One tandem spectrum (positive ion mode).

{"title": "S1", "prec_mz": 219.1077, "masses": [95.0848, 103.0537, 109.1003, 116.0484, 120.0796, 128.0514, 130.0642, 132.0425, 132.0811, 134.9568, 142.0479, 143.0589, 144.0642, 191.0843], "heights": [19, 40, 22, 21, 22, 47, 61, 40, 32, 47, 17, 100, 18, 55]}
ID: Unknown. It comes off at 360 s.

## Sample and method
Sample origin: Photorhabdus or Xenorhabdus
Instrument: impact
Preparation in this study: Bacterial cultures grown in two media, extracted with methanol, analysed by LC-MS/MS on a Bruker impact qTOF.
Method: Bruker impact qTOF LC-MS/MS
Material: bacterial culture extract
Extract: methanol
Title: PhotoXeno Thai screen
